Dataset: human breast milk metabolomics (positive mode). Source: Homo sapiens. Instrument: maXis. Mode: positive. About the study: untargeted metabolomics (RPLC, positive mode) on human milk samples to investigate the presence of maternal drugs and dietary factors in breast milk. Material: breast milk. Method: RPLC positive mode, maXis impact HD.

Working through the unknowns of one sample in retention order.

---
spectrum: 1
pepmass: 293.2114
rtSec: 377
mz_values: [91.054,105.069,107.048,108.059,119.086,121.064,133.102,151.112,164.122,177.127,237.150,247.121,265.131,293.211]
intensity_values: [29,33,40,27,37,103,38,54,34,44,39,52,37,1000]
ion: ["C7H7+","C8H9+","C7H7O+",null,"C9H11+","C8H9O+","C10H13+","C10H15O+",null,"C12H17O+","C14H21O3+ loss of C4H8",null,null,"C18H29O3+ (precursor)"]
Result: Tentative composition C18H29O3+.

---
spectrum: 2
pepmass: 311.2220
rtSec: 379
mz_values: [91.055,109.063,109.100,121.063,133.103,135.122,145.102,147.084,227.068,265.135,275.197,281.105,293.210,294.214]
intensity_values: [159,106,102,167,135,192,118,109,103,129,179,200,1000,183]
ion: ["C7H7+",null,"C8H13+",null,"C10H13+",null,"C11H13+",null,null,null,null,null,"C18H29O3+ loss of H2O",null]
Result: Tentative composition C18H31O4+.

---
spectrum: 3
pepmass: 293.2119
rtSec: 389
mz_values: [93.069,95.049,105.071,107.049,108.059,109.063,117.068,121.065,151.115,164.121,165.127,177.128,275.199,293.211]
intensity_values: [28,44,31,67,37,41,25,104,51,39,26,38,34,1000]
ion: ["C7H9+","C6H7O+","C8H9+","C7H7O+",null,null,null,"C8H9O+",null,null,"C11H17O+","C12H17O+","C18H27O2+ loss of H2O","C18H29O3+ (precursor)"]
Result: Tentative composition C18H29O3+.
Ranked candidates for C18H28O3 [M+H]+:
  FA 18:4+1O, CCC=CCC1C(=O)C=CC1CCCCCCCC(=O)O, p=0.27
  8-[5-[(E)-hex-1-enyl]furan-2-yl]octanoic acid, CCCCC=Cc1ccc(CCCCCCCC(=O)O)o1, p=0.04
  not listed, p=0.69

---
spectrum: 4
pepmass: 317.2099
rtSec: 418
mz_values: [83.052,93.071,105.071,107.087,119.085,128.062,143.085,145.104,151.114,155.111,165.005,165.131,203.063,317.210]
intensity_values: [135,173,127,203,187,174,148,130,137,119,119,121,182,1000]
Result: Composition C18H30NaO3+; not identified further. This ion alone may not settle the call.

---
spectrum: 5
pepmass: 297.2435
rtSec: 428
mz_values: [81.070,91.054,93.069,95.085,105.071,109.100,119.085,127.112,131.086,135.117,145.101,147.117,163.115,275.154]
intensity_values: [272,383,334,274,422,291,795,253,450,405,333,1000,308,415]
ion: ["C6H9+","C7H7+","C7H9+","C7H11+","C8H9+",null,"C9H11+","C8H15O+","C10H11+","C10H15+","C11H13+","C11H15+",null,null]
Result: Ion C18H33O3+, likely [M+H]+ of C18H32O3; structure open.

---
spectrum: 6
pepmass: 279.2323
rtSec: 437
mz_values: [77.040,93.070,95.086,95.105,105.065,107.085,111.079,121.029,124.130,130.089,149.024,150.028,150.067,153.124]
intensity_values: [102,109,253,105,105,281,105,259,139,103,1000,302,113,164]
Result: Tentative composition C18H31O2+. Some main peaks are unassigned, so the spectrum may be mixed.

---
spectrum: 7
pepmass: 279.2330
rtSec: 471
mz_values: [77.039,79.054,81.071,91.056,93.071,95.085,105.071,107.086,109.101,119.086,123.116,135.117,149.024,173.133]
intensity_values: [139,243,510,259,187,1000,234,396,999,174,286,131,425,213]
ion: ["C6H5+","C6H7+","C6H9+","C7H7+","C7H9+","C7H11+","C8H9+","C8H11+","C8H13+","C9H11+","C9H15+","C10H15+",null,null]
Result: Probably FA 18:3, C18H30O2, as [M+H]+.

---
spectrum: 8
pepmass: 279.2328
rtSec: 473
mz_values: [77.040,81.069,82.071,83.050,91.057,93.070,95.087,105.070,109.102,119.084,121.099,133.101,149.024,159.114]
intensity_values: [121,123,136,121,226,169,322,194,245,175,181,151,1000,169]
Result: Tentative composition C18H31O2+. Some main peaks are unassigned, so the spectrum may be mixed.

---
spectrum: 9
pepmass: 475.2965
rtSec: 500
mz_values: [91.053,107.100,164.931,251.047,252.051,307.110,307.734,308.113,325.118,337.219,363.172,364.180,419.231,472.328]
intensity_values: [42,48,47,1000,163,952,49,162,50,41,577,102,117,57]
ion: ["C7H7+",null,null,null,null,"C16H20O4P+",null,null,null,null,"C20H28O4P+",null,null,null]
Result: Tentatively bis(2,4-ditert-butylphenyl) hydrogen phosphate, CC(C)(C)c1ccc(OP(=O)(O)Oc2ccc(C(C)(C)C)cc2C(C)(C)C)c(C(C)(C)C)c1 (C28H43O4P, [M+H]+). Class: Organic phosphoric acids and derivatives.
Ranked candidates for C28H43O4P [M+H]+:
  bis(2,4-ditert-butylphenyl) hydrogen phosphate, CC(C)(C)c1ccc(OP(=O)(O)Oc2ccc(C(C)(C)C)cc2C(C)(C)C)c(C(C)(C)C)c1, p=0.68
  not listed, p=0.32

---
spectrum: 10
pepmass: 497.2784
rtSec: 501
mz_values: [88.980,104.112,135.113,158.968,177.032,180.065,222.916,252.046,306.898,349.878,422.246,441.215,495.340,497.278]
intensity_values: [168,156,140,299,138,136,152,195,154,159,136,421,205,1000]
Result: Composition C28H43NaO4P+; not identified further. This ion alone may not settle the call.

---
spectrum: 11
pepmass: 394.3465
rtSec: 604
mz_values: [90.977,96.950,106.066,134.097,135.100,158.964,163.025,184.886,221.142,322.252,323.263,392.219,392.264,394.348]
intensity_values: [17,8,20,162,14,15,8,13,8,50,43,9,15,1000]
ion: [null,null,"C7H8N+","C9H12N+",null,null,null,null,null,"C23H32N+ loss of C5H12",null,null,null,"C28H44N+ (precursor)"]
Result: Tentatively DODPA, CC(C)(C)CC(C)(C)c1ccc(Nc2ccc(C(C)(C)CC(C)(C)C)cc2)cc1 (C28H43N, [M+H]+). Class: Benzene and substituted derivatives.
Ranked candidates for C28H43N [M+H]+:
  DODPA, CC(C)(C)CC(C)(C)c1ccc(Nc2ccc(C(C)(C)CC(C)(C)C)cc2)cc1, p=0.53
  CCC(C)CC(C)(C)c1ccc(Nc2ccc(C(C)(C)CC(C)(C)C)cc2)cc1, p=0.06
  not listed, p=0.41

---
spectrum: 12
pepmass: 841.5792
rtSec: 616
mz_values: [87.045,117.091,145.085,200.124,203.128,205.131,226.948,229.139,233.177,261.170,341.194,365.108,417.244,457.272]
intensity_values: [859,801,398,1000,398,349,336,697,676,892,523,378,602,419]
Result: Fragments with one fitting formula: 87.045 C4H7O2+.

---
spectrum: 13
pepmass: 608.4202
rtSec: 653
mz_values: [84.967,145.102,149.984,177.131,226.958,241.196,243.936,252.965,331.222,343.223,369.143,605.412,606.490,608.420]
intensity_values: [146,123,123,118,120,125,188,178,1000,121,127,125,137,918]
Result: Fragments with one fitting formula: 145.102 C11H13+.

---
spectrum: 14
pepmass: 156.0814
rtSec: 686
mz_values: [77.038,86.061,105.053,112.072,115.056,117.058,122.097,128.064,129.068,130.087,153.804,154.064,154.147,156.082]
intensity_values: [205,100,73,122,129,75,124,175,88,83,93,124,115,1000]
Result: Composition C11H10N+; not identified further.

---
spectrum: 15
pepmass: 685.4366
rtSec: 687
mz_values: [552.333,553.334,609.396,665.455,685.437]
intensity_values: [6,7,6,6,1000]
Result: Tentative composition C42H63NaO4P+. This ion alone may not settle the call.

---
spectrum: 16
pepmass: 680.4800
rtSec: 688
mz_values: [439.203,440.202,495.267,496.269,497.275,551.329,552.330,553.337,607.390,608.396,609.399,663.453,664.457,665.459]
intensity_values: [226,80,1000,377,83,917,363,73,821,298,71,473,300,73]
ion: ["C26H32O4P+","C25H31NO4P+","C30H40O4P+",null,null,"C34H48O4P+",null,null,"C38H56O4P+ loss of C4H11N",null,null,"C42H64O4P+ loss of NH3",null,null]
Result: Tentative composition C42H67NO4P+. Class: Organic phosphoric acids and derivatives.

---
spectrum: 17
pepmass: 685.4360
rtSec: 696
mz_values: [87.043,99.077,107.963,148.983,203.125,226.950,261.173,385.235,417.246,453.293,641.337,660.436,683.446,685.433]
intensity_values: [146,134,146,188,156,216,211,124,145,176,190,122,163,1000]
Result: Tentative composition C42H63NaO4P+. This ion alone may not settle the call.

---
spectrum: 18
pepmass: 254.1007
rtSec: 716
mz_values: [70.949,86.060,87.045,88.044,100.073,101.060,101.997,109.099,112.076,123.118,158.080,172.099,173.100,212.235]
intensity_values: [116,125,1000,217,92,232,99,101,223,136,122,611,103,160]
ion: [null,"C4H8NO+","C4H7O2+",null,null,"C5H9O2+",null,null,"C6H10NO+","C9H15+",null,null,null,null]
Result: Ion C10H17NNaO5+, likely [M+Na]+ of C10H17NO5; structure open. Class: Carboxylic acids and derivatives. A better scan would help confirm this.
Ranked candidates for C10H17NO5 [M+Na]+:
  2-[acetyl(2-acetyloxyethyl)amino]ethyl acetate, CC(=O)OCCN(CCOC(C)=O)C(C)=O, p=0.37
  not listed, p=0.63

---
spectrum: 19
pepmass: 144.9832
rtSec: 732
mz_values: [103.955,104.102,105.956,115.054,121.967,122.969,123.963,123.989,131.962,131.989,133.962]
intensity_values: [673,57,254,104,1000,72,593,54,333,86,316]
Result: Likely inorganic or metal-containing ion.

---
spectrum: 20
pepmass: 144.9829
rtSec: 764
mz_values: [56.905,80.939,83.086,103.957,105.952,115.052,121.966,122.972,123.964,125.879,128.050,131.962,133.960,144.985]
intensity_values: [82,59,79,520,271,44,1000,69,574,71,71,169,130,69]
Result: Likely inorganic or metal-containing ion.

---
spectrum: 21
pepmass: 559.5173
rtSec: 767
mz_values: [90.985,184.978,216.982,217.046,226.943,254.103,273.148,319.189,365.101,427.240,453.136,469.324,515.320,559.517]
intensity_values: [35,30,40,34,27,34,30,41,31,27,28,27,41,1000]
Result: Tentative composition C34H68N2NaO2+. This ion alone may not settle the call.

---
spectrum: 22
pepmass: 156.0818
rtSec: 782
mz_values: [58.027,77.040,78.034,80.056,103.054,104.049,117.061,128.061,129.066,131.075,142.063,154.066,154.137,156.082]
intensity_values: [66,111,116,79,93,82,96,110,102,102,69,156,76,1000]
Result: Ion C11H10N+, likely [M+H]+ of C11H9N; structure open.

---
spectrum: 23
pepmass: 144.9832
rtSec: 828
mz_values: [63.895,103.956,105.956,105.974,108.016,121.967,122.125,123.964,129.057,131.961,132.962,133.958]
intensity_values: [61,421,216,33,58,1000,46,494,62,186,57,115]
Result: Likely inorganic or metal-containing ion.

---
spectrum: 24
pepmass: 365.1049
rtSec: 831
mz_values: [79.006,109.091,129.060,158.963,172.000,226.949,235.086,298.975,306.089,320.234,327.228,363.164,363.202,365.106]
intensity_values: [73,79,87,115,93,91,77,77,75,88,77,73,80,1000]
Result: Tentative composition C12H22NaO11+. A better scan would help confirm this.
